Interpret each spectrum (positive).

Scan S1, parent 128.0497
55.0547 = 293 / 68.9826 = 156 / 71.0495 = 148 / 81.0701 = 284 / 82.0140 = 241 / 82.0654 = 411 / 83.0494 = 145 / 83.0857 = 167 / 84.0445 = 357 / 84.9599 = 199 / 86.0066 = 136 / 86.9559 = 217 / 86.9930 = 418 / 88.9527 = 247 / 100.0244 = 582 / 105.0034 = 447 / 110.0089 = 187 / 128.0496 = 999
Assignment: Tentative composition C9H6N+. This ion alone may not settle the call. Some main peaks are unassigned, so the spectrum may be mixed. Elutes at 2.3 min.

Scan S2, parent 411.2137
70.0655 = 289 <C4H8N+> / 72.0811 = 260 <C4H10N+> / 81.0701 = 194 <C6H9+> / 85.0650 = 131 <C5H9O+> / 86.0966 = 210 <C5H12N+> / 95.0493 = 270 <C6H7O+> / 109.0650 = 240 <C7H9O+> / 109.1013 = 137 <C8H13+> / 120.0809 = 609 <C8H10N+> / 171.0805 = 147 <C12H11O+> / 184.0735 = 216 <C9H12O4+•> / 198.0915 = 382 <C13H12NO+> / 200.1072 = 212 <C13H14NO+> / 234.1128 = 338 <C13H16NO3+> / 252.1232 = 154 <C13H18NO4+> / 311.1759 = 197 <C19H23N2O2+> / 357.1812 = 999 <C20H25N2O4+ loss of 3 H2O> / 358.1844 = 248
Assignment: Likely formula C20H30N2O7 ([M+H]+, ion C20H31N2O7+). Likely class: Carboxylic acids and derivatives. Elutes at 2.4 min.

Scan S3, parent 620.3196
70.0655 = 611 <C4H8N+> / 72.0811 = 263 <C4H10N+> / 84.0810 = 999 <C5H10N+> / 86.0966 = 270 <C5H12N+> / 110.0714 = 121 <C5H8N3+> / 110.0965 = 99 <C7H12N+> / 111.0443 = 87 <C6H7O2+> / 116.0707 = 185 <C5H10NO2+> / 120.0808 = 91 <C8H10N+> / 150.0917 = 316 <C9H12NO+> / 162.0914 = 182 <C10H12NO+> / 165.0546 = 120 <C9H9O3+> / 180.1022 = 360 <C10H14NO2+> / 198.1128 = 103 <C10H16NO3+> / 206.1179 = 855 <C12H16NO2+> / 207.1214 = 123 / 222.1128 = 901 <C12H16NO3+> / 275.1747 = 113 <C14H21N5O+•>
Assignment: [2M+NH4]+ of C16H19N3O3; probably trp-pro, NC(Cc1c[nH]c2ccccc12)C(=O)N1CCCC1C(=O)O or a near isomer. Likely class: Carboxylic acids and derivatives. This ion alone may not settle the call. Elutes at 2.4 min.

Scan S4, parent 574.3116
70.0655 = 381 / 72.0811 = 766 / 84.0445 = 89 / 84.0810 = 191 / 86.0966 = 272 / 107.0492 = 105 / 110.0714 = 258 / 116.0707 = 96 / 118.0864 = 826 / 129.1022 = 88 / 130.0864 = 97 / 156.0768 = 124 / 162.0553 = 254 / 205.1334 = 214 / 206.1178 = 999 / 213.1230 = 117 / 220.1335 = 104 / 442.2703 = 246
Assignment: Precursor loses C5H8O4 to 442.2703. Small ions: 156.0768 C6H10N3O2+, 130.0864 C6H12NO2+, 129.1022 C6H13N2O+, 118.0864 C5H12NO2+, 116.0707 C5H10NO2+, 110.0714 C5H8N3+, 107.0492 C7H7O+, 86.0966 C5H12N+, 84.0810 C5H10N+, 84.0445 C4H6NO+, 72.0811 C4H10N+, 70.0655 C4H8N+. Elutes at 2.4 min.

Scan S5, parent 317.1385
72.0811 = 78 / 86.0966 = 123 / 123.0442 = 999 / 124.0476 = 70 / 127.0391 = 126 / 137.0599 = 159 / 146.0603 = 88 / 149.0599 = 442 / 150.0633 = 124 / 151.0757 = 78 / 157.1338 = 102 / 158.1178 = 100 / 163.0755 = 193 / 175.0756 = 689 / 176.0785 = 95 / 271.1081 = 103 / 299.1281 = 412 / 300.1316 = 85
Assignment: Formula candidates: C12H22N4O4P+ (93% of fragment height). Precursor loses H2O to 299.1281. Small ions: 158.1178 C8H16NO2+, 157.1338 C8H17N2O+, 151.0757 C9H11O2+, 137.0599 C8H9O2+, 127.0391 C6H7O3+, 123.0442 C7H7O2+, 86.0966 C5H12N+, 72.0811 C4H10N+. Elutes at 2.4 min.

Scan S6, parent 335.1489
84.0810 = 79 / 123.0442 = 999 <C7H7O2+> / 125.0598 = 82 <C7H9O2+> / 137.0599 = 149 <C8H9O2+> / 138.0915 = 476 / 149.0599 = 303 <C9H9O2+> / 163.0756 = 188 <C10H11O2+> / 175.0755 = 745 <C11H11O2+> / 176.0788 = 81 / 189.0912 = 75 <C12H13O2+> / 193.0862 = 112 <C11H13O3+> / 196.0970 = 279 / 200.0918 = 266 / 223.1696 = 70 / 235.1693 = 115 <C15H23O2+ loss of C3O4> / 299.1281 = 380 <C18H19O4+ loss of 2 H2O> / 300.1316 = 86 / 318.1817 = 110
Assignment: Likely formula C18H22O6 ([M+H]+, ion C18H23O6+). Elutes at 2.4 min.
Structure candidates for C18H22O6 [M+H]+, most likely first: OCC(Cc1cc(O)cc(O)c1)C(CO)Cc1cc(O)cc(O)c1 (in silico): 12%; OCC(Cc1ccc(O)c(O)c1)C(CO)Cc1ccc(O)c(O)c1: 7%; something else: 81%

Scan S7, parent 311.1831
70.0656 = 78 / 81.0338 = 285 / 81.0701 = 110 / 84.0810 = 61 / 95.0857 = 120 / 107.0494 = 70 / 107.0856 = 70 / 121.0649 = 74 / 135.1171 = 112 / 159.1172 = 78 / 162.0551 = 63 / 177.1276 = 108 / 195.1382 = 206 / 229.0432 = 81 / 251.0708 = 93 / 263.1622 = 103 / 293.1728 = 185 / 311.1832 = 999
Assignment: Precursor loses H2O to 293.1728. Small ions: 159.1172 C12H15+, 135.1171 C10H15+, 107.0856 C8H11+, 107.0494 C7H7O+, 95.0857 C7H11+, 84.0810 C5H10N+, 81.0701 C6H9+, 81.0338 C5H5O+, 70.0656 C4H8N+. Elutes at 2.4 min.

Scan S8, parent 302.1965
84.0810 = 76 <C5H10N+> / 86.0966 = 489 <C5H12N+> / 100.0758 = 116 <C5H10NO+> / 101.0599 = 140 <C5H9O2+> / 112.0758 = 422 <C6H10NO+> / 132.1021 = 80 <C6H14NO2+> / 140.0708 = 378 <C7H10NO2+> / 143.1181 = 373 / 144.1385 = 192 <C8H18NO+> / 159.0919 = 67 / 161.0600 = 386 <C10H9O2+> / 171.1129 = 93 / 179.0704 = 97 / 184.1335 = 136 <C10H18NO2+> / 203.0704 = 164 / 221.0812 = 304 / 266.1754 = 245 <C15H24NO3+ loss of 2 H2O> / 302.1966 = 999 <C15H28NO5+ precursor>
Assignment: Tentative composition C15H28NO5+. Elutes at 2.4 min.

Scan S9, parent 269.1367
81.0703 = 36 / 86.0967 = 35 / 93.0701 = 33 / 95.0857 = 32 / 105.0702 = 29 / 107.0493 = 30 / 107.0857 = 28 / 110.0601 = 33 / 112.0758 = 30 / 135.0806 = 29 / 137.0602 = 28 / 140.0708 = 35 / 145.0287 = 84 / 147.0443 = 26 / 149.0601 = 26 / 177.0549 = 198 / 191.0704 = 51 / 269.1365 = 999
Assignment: Small ions: 135.0806 C9H11O+, 112.0758 C6H10NO+, 110.0601 C6H8NO+, 107.0857 C8H11+, 107.0493 C7H7O+, 105.0702 C8H9+, 95.0857 C7H11+, 93.0701 C7H9+, 86.0967 C5H12N+, 81.0703 C6H9+. Elutes at 2.4 min.

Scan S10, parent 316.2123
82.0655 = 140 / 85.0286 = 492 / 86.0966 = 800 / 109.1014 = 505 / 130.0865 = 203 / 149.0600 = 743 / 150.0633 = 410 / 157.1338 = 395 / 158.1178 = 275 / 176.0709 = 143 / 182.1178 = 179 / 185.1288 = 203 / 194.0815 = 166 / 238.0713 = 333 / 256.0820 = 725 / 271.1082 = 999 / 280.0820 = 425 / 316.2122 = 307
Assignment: Ion formula C16H30NO5+; adduct and structure open. This scan alone may not settle the call. Elutes at 2.4 min.

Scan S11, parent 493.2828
70.0656 = 477 <C4H8N+> / 72.0812 = 261 <C4H10N+> / 84.0810 = 468 <C5H10N+> / 86.0965 = 246 <C5H12N+> / 98.0966 = 644 <C6H12N+> / 100.0758 = 551 <C5H10NO+> / 109.1013 = 656 <C8H13+> / 112.1123 = 423 <C7H14N+> / 116.0708 = 336 <C5H10NO2+> / 119.0493 = 259 <C8H7O+> / 122.0272 = 305 / 130.0500 = 252 <C5H8NO3+> / 155.1181 = 999 <C8H15N2O+> / 162.0222 = 304 / 251.0709 = 414 <C16H11O3+> / 265.0862 = 879 <C17H13O3+> / 278.1114 = 466 / 493.2840 = 577 <C28H37N4O4+ precursor>
Assignment: Tentative composition C28H37N4O4+. Possibly formed in the source. Elutes at 2.5 min.

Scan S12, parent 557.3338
70.0655 = 163 <C4H8N+> / 72.0811 = 103 <C4H10N+> / 84.0810 = 46 <C5H10N+> / 86.0966 = 98 <C5H12N+> / 100.0758 = 999 <C5H10NO+> / 101.0793 = 42 / 110.0714 = 85 <C5H8N3+> / 112.1124 = 45 <C7H14N+> / 120.0810 = 44 <C8H10N+> / 156.0771 = 88 <C6H10N3O2+> / 162.0552 = 239 <C9H8NO2+> / 171.1494 = 242 <C9H19N2O+> / 206.1179 = 292 <C12H16NO2+> / 213.1238 = 46 <C10H17N2O3+> / 222.1128 = 147 <C12H16NO3+> / 277.1913 = 48 <C16H25N2O2+> / 316.1997 = 72 / 557.3350 = 111 <C30H45N4O6+ precursor>
Assignment: Likely formula C30H44N4O6 ([M+H]+, ion C30H45N4O6+). Likely class: Phenols. Elutes at 2.5 min.

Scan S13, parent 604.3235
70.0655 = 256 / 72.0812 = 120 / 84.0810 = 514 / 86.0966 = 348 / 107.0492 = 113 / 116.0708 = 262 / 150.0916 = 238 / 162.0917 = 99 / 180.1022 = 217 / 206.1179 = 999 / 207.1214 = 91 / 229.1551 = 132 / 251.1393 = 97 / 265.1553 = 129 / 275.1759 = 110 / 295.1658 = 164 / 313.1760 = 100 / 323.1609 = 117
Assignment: Formula candidates: C31H46N3O9+ (100% of fragment height). Small ions: 150.0916 C9H12NO+, 116.0708 C5H10NO2+, 107.0492 C7H7O+, 86.0966 C5H12N+, 84.0810 C5H10N+, 72.0812 C4H10N+, 70.0655 C4H8N+. Elutes at 2.5 min.

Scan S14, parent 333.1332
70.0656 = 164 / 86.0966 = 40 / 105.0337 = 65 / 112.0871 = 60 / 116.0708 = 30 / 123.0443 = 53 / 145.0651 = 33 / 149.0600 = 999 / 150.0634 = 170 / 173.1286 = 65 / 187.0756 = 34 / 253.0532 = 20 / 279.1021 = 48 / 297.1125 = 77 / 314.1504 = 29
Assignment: Small ions: 173.1286 C8H17N2O2+, 123.0443 C7H7O2+, 112.0871 C5H10N3+, 70.0656 C4H8N+. Elutes at 2.5 min.

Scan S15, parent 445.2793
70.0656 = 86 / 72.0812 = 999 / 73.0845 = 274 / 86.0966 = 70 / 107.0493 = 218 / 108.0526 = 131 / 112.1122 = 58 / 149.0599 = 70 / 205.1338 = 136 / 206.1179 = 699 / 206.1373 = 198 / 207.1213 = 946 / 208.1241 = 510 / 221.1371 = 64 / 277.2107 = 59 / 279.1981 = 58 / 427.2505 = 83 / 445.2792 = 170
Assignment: Small ions: 112.1122 C7H14N+, 107.0493 C7H7O+, 86.0966 C5H12N+, 72.0812 C4H10N+, 70.0656 C4H8N+. Elutes at 2.5 min.

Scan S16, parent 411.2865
70.0655 = 685 <C4H8N+> / 72.0812 = 999 <C4H10N+> / 81.0701 = 177 <C6H9+> / 84.0810 = 213 <C5H10N+> / 86.0966 = 323 <C5H12N+> / 104.1071 = 355 <C5H14NO+> / 107.0856 = 208 <C8H11+> / 116.0708 = 646 <C5H10NO2+> / 126.0222 = 165 / 184.0737 = 259 <C9H12O4+•> / 212.0708 = 649 <C13H10NO2+> / 269.1542 = 163 / 340.2279 = 157 <C22H30NO2+ loss of H9NO3> / 357.2537 = 178 <C22H33N2O2+ loss of 3 H2O> / 375.2648 = 495 <C22H35N2O3+ loss of 2 H2O> / 377.2812 = 163 / 393.2751 = 616 <C22H37N2O4+ loss of H2O> / 411.2842 = 217 <C22H39N2O5+ precursor>
Assignment: Likely formula C22H38N2O5 ([M+H]+, ion C22H39N2O5+). Elutes at 2.5 min.

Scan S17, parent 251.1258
59.0497 = 134 <C3H7O+> / 81.0701 = 205 <C6H9+> / 87.0443 = 156 <C4H7O2+> / 93.0700 = 127 <C7H9+> / 95.0492 = 128 <C6H7O+> / 95.0856 = 185 <C7H11+> / 105.0702 = 159 <C8H9+> / 107.0857 = 118 <C8H11+> / 109.0650 = 134 <C7H9O+> / 109.1013 = 121 <C8H13+> / 121.0649 = 144 <C8H9O+> / 133.1014 = 192 <C10H13+> / 145.1014 = 105 <C11H13+> / 147.1170 = 107 <C11H15+> / 149.0965 = 112 <C10H13O+> / 193.1228 = 105 <C12H17O2+ loss of H3NaO2> / 223.0282 = 155 / 251.1264 = 999 <C12H20NaO4+ precursor>
Assignment: Tentative composition C12H20NaO4+. Elutes at 2.5 min.

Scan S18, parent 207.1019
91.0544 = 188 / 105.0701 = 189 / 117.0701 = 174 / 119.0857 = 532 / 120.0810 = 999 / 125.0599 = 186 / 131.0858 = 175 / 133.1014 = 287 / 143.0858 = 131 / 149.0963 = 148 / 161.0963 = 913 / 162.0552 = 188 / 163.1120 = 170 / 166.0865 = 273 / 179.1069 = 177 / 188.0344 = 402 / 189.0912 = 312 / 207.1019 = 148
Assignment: Precursor loses H2O to 189.0912, CO to 179.1069, CH2O2 to 161.0963, C2H2O3 to 133.1014. Small ions: 166.0865 C9H12NO2+, 163.1120 C11H15O+, 149.0963 C10H13O+, 143.0858 C11H11+, 133.1014 C10H13+, 131.0858 C10H11+, 125.0599 C7H9O2+, 119.0857 C9H11+, 117.0701 C9H9+, 105.0701 C8H9+, 91.0544 C7H7+. Elutes at 2.5 min.

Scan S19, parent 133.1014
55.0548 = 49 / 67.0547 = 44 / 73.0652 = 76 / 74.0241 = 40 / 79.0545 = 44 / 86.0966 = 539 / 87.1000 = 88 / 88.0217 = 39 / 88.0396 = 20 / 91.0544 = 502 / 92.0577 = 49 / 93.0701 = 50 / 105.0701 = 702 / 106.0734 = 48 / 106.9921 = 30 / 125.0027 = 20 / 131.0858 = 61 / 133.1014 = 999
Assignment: Precursor loses C2H4 to 105.0701, C3H6 to 91.0544. Small ions: 131.0858 C10H11+, 105.0701 C8H9+, 93.0701 C7H9+, 91.0544 C7H7+, 79.0545 C6H7+, 67.0547 C5H7+. Elutes at 2.5 min.

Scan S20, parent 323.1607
124.0759 = 203 <C7H10NO+> / 136.0759 = 80 <C8H10NO+> / 164.0708 = 999 <C9H10NO2+> / 165.0741 = 90 / 182.0813 = 862 <C9H12NO3+> / 183.0847 = 79
Assignment: Tentative composition C16H23N2O5+. Elutes at 2.6 min.

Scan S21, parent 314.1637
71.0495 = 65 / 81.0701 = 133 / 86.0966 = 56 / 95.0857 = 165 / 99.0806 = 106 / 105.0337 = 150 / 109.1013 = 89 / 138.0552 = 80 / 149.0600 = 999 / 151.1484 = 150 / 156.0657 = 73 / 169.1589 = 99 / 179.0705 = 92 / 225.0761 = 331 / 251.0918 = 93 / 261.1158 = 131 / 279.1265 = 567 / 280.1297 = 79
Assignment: Precursor loses H2O + NH3 to 279.1265. Small ions: 169.1589 C11H21O+, 151.1484 C11H19+, 138.0552 C7H8NO2+, 109.1013 C8H13+, 99.0806 C6H11O+, 95.0857 C7H11+, 86.0966 C5H12N+, 81.0701 C6H9+, 71.0495 C4H7O+. Elutes at 2.6 min.

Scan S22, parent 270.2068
70.0656 = 42 / 81.0702 = 52 <C6H9+> / 95.0856 = 62 <C7H11+> / 105.0701 = 71 <C8H9+> / 107.0493 = 127 <C7H7O+> / 107.0856 = 44 <C8H11+> / 116.0708 = 44 / 121.1014 = 45 / 133.1016 = 53 <C10H13+> / 141.0549 = 41 <C7H9O3+> / 175.0754 = 53 / 175.1121 = 49 <C12H15O+ loss of C3H13NO2> / 189.1276 = 60 <C13H17O+ loss of C2H11NO2> / 193.1225 = 44 <C12H17O2+ loss of C3H11NO> / 220.1703 = 55 <C14H22NO+ loss of CH6O2> / 235.1333 = 86 / 252.1961 = 146 <C15H26NO2+ loss of H2O> / 270.2067 = 999 <C15H28NO3+ precursor>
Assignment: Tentative composition C15H28NO3+. Elutes at 2.6 min.

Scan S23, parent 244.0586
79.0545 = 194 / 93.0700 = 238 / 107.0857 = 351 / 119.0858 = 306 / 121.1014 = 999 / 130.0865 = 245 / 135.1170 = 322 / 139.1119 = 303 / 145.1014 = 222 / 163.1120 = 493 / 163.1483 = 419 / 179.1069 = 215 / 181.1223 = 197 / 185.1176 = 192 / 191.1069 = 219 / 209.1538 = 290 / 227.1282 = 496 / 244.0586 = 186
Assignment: Ion formula C11H11NNaO4+; adduct and structure open. This ion alone may not settle the call. Some main peaks are unassigned, so the spectrum may be mixed. Elutes at 2.6 min.

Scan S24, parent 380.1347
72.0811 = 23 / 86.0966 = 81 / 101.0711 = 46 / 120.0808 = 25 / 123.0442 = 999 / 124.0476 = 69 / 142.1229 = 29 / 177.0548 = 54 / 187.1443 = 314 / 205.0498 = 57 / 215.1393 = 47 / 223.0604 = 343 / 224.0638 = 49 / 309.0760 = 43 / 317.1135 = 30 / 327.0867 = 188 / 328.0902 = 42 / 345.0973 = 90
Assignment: Small ions: 123.0442 C7H7O2+, 86.0966 C5H12N+. Elutes at 2.6 min.

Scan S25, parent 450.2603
70.0655 = 131 <C4H8N+> / 72.0812 = 85 <C4H10N+> / 84.0810 = 119 <C5H10N+> / 86.0967 = 182 <C5H12N+> / 109.1014 = 96 <C8H13+> / 116.0709 = 60 <C5H10NO2+> / 120.0811 = 76 <C8H10N+> / 124.0394 = 73 <C6H6NO2+> / 126.0916 = 522 <C7H12NO+> / 144.1021 = 135 <C7H14NO2+> / 151.0757 = 65 <C9H11O2+> / 162.0554 = 59 <C9H8NO2+> / 180.1021 = 167 <C10H14NO2+> / 206.1178 = 148 <C12H16NO2+> / 239.1758 = 999 <C13H23N2O2+> / 240.1794 = 157 / 267.1707 = 277 <C14H23N2O3+> / 303.1707 = 75 <C17H23N2O3+>
Assignment: Tentative composition C23H36N3O6+. Elutes at 2.6 min.

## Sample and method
Species: Mus musculus
Acquired on: Q Exactive
Study design: Pregnant mouse dams were given ampicillin or PBS either before delivery (antepartum) or after birth (postpartum). Fecal and serum samples from dams and infants were profiled by untargeted LC-MS/MS over time to see how maternal antibiotics change the metabolome.
Run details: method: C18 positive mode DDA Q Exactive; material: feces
Title: Maternal Infant Mouse Antibiotics
Tags: antibiotics, milk
MassIVE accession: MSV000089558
